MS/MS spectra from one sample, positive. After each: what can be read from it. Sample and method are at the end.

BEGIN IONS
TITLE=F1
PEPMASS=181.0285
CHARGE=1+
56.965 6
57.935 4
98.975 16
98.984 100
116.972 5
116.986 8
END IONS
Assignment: Reads as inorganic or metal-containing ion. Retention 12.5 min. Collision energy 35.

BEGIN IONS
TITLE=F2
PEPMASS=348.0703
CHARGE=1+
97.028 8 C5H5O2+
136.062 100 C5H6N5+ protonated adenine
137.046 7 C5H5N4O+
END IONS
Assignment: [M+H]+ of C10H14N5O7P, probably adenosine 5'-monophosphate, Nc1ncnc2c1ncn2C1OC(COP(=O)(O)O)C(O)C1O. Likely class: Purine nucleotides. Retention 12.5 min. Collision energy 35.
Candidates for C10H14N5O7P [M+H]+, with the chance of each: adenosine 5'-monophosphate, Nc1ncnc2c1ncn2C1OC(COP(=O)(O)O)C(O)C1O, p=79% | 2'-Adenylic acid, Nc1ncnc2c1ncn2C1OC(CO)C(O)C1OP(=O)(O)O, p=5% | 3'-AMP, Nc1ncnc2c1ncn2C1OC(CO)C(OP(=O)(O)O)C1O, p=4% | 7-(5-O-phosphono-ribofuranosyl)-7H-purin-2-amine, N=c1nc2ncn(C3OC(COP(=O)(O)O)C(O)C3O)c2c[nH]1, p=3% | none of these, p=9%

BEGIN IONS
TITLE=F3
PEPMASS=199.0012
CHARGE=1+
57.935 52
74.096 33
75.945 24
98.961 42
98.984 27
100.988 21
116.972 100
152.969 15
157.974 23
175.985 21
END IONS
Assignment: Reads as inorganic or metal-containing ion. Retention 12.5 min. Collision energy 35.

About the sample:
Sample origin: Homo sapiens
Instrument: Thermo Orbitrap Fusion Lumos Tribrid
Study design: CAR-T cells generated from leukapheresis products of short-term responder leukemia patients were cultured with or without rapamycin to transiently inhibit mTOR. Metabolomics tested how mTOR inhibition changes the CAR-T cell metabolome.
This injection: material: CAR-T cells; method: HILIC positive mode; treatment: untreated control; health: leukemia, short-term responder to CD19 CAR T therapy; outcome: Short term responders
Study: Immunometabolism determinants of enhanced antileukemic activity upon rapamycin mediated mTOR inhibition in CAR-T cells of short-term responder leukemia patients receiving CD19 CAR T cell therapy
